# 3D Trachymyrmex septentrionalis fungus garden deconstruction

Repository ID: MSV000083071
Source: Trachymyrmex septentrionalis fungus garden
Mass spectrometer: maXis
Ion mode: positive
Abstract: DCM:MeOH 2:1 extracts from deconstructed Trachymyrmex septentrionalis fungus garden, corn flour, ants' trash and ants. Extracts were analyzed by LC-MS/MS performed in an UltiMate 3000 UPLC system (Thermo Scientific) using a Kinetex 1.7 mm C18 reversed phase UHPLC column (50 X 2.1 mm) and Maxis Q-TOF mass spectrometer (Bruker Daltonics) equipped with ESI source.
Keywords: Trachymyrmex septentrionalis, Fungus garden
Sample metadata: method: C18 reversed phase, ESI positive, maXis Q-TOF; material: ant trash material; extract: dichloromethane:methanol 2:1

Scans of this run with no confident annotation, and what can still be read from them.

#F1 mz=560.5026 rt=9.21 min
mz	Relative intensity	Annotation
95.0855	5	C7H11+
97.0996	3
101.0759	3
109.1025	7	C8H13+
117.0717	3
119.0905	4
133.1026	6	C10H13+
135.1200	5
149.1354	7
161.1359	3
162.1304	3
163.1163	3
163.1485	5	C12H19+
173.1308	3
189.1691	3
193.1960	5	C14H25+
205.1974	3
217.1919	4
219.1761	5	C15H23O+
219.2088	4
233.2280	3
250.2527	11	C17H32N+
251.0530	2
262.2150	5
262.2535	100	C18H32N+
263.2538	25
264.2610	5
279.2274	7
280.2629	29	C18H34NO+
281.2624	5
282.2750	5
477.4332	2
557.4395	6
557.4797	6
558.4319	3
558.4877	7
Annotation: C36H66NO3+; most likely C36H65NO3 as [M+H]+. No structure assigned.

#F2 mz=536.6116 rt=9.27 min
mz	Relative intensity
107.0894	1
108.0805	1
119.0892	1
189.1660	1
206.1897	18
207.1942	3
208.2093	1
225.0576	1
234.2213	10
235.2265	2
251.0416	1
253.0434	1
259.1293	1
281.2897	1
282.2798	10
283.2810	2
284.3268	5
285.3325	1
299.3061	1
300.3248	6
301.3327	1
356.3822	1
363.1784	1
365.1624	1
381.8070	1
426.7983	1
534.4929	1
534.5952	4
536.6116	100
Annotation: Composition C37H78N+; not identified further.

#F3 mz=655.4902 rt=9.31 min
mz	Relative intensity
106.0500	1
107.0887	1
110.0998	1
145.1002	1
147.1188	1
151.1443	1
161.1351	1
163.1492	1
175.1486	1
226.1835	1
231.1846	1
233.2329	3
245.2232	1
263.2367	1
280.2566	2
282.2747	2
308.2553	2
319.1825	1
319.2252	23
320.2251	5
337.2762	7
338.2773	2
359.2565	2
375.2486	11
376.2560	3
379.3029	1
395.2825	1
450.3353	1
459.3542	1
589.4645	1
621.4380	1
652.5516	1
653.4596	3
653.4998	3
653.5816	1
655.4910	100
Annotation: Best ion formula, uncertain: C39H68NaO6+.

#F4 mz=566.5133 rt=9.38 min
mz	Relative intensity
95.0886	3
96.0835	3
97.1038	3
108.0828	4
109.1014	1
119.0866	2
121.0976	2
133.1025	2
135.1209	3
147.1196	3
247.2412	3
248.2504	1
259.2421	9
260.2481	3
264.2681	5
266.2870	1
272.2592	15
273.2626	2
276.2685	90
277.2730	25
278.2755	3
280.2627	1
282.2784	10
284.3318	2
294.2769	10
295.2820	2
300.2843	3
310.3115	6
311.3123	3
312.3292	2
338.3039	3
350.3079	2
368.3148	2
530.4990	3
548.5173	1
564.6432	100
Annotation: Best ion formula, uncertain: C35H68NO4+.

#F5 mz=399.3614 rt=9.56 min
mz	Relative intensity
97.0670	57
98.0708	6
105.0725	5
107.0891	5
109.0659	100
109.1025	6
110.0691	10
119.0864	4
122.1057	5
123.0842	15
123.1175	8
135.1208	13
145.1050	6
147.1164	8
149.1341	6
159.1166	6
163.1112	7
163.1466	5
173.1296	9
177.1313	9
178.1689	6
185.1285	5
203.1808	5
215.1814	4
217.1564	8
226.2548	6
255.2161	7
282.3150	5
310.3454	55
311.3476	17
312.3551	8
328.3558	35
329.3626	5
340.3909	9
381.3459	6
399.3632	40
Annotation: C28H47O+; most likely C28H46O as [M+H]+. No structure assigned. Some main peaks are unassigned, so the spectrum may be mixed.

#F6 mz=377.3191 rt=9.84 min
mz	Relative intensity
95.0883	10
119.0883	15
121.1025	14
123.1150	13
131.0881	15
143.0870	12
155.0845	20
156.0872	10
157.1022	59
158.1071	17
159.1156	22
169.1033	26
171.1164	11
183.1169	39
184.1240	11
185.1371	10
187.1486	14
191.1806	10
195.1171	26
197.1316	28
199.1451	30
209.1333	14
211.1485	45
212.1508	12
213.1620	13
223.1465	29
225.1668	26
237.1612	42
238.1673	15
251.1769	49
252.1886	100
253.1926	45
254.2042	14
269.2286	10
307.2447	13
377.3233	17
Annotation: Low-mass fragments fit 157.1022 C12H13+, 143.0870 C11H11+, 121.1025 C9H13+.

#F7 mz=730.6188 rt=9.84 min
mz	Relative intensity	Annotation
95.0912	2
109.1021	2
110.0722	1
110.1094	1
123.1166	1
133.0852	2
137.1337	2
173.1366	2
187.1544	1
209.1541	1
211.1991	1
245.2288	1
247.0999	1
283.1624	2
307.2622	100	C20H35O2+
308.2652	24
309.2650	3
313.1648	1
317.2101	4
319.2257	1
337.1683	1
447.2827	1
686.4355	2
687.4521	2
727.5819	1
728.5135	1
730.6228	2	precursor
Annotation: Best ion formula, uncertain: C42H84NO8+.
Chance of each structure for C42H80O8 [M+NH4]+: CCCCCC=CCC=CCCCCCCCC(=O)OCCOCCOCCOCCOCCOCCOCCCCCCCCCCCC (in silico) (0.21); other (0.79)

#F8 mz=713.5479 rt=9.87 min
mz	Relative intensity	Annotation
133.0919	2
142.9449	2
162.1143	2
173.0933	1
193.1272	1
201.1660	1
204.1523	1
219.0635	1
236.1402	2
246.2348	1
263.2433	1
303.2313	3
307.2632	13
308.2615	5
377.3120	1
393.3129	2
411.2818	2
433.2302	2
433.3066	100	C28H42NaO2+
434.3093	29
435.3137	2
439.1940	2
441.2094	2
468.4289	1
472.3742	3
474.3645	2
474.3899	2
475.3778	2
552.3388	2
573.4837	2
695.5421	2
710.5110	1
710.5914	5
711.5202	2
711.5984	3
713.5464	40	precursor
Annotation: Best ion formula, uncertain: C46H74NaO4+. Class: Steroids and steroid derivatives.
Chance of each structure for C46H74O4 [M+Na]+: CCCCCC=CCC=CCCCCCCCC(=O)OC1CCC2(C)C3CCC4(C)C(C(C)C=CC(C)C(C)C)CCC4C34C=CC2(C1)OO4 (0.30); Erinarol B, CCCCCC=CCC=CCCCCCCCC(=O)OC1C2=C3CCC(C(C)C=CC(C)C(C)C)C3(C)CCC2C2(C)CCC(O)CC23OC13 (0.06); CCCCCC=CCC=CCCCCCCCC(=O)OC1CCC2(C)C3CCC4(C)C(CCC4C(C)C=CC(C)C(C)C)C3=CC(=O)C2(O)C1 (in silico) (0.03); other (0.61)

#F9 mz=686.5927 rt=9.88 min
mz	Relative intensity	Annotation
133.0876	3
239.1508	1
307.2626	100	C20H35O2+
308.2664	24
309.2707	3
361.2506	1
501.3853	1
616.5293	1
629.3695	4
630.3761	2
Annotation: Best ion formula, uncertain: C40H80NO7+.
Chance of each structure for C40H76O7 [M+NH4]+: CCCCCC=CCC=CCCCCCCCC(=O)OCCOCCOCCOCCOCCOCCCCCCCCCCCC (in silico) (0.19); other (0.81)

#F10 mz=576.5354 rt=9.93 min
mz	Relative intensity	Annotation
107.0910	4
109.0958	5
121.1012	5	C9H13+
122.0983	9
133.0561	4
133.1028	5
147.1203	8
149.1382	4
154.1573	4
176.1062	4
177.1765	4
179.0708	5	C10H11O3+
189.1530	4
203.1815	4
217.1267	5
219.1034	8
219.2157	4
247.2380	6
251.1192	4
259.2400	9
260.2476	7
265.2724	5
276.2693	100	C19H34N+
277.2713	21
278.2731	4
282.2740	6
294.2823	10
295.2861	5
300.2840	10	C22H36+•
300.3303	4
301.2086	15
323.1967	34
352.3745	4
367.3464	5
558.5914	5
573.5125	13
Annotation: Likely the lipid Cer 37:3;O2 (C37H69NO3, [M+H]+).

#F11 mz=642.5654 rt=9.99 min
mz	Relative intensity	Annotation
123.1193	1
151.1483	2
163.1471	1
165.1637	1
177.1682	1
195.1229	4
263.2341	2
307.2619	100	C20H35O2+
308.2672	19
309.2714	1
457.3560	1
639.4962	11
640.4952	11
642.5741	1	precursor
Annotation: Best ion formula, uncertain: C38H76NO6+.
Chance of each structure for C38H72O6 [M+NH4]+: CCCCCC=CCC=CCCCCCCCC(=O)OCCOCCOCCOCCOCCCCCCCCCCCC (in silico) (0.10); other (0.90)

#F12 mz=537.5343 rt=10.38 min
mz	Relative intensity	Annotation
254.2495	1
281.2958	14	C18H37N2+
282.2794	100	C18H36NO+
283.2826	18
284.2829	1
284.3304	1
299.3066	12	C18H39N2O+
300.3242	7
537.5422	1	precursor
Annotation: Tentatively N-[2-(hexadecanoylamino)ethyl]hexadecanamide, CCCCCCCCCCCCCCCC(=O)NCCNC(=O)CCCCCCCCCCCCCCC or a related isomer (C34H68N2O2, [M+H]+). Class: Fatty Acyls.
Chance of each structure for C34H68N2O2 [M+H]+: N-[2-(hexadecanoylamino)ethyl]hexadecanamide, CCCCCCCCCCCCCCCC(=O)NCCNC(=O)CCCCCCCCCCCCCCC (0.68); other (0.32)

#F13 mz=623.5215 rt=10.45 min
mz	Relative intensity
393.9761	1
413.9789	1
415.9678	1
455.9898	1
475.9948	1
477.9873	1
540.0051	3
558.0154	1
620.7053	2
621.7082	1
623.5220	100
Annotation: Reads as inorganic or metal-containing ion.

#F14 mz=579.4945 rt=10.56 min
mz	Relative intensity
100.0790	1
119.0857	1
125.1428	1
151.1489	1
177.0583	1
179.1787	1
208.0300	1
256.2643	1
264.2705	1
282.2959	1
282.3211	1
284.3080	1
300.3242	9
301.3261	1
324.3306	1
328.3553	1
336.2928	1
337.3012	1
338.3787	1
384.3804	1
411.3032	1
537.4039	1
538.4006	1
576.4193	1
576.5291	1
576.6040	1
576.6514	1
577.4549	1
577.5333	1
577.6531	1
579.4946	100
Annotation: Low-mass fragments fit 151.1489 C11H19+, 119.0857 C9H11+.

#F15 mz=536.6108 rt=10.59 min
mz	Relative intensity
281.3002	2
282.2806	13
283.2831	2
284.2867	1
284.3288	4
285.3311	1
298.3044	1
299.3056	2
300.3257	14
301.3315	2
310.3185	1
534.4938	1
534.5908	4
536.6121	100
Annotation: Best ion formula, uncertain: C37H78N+. This spectrum alone may not be enough to confirm it.
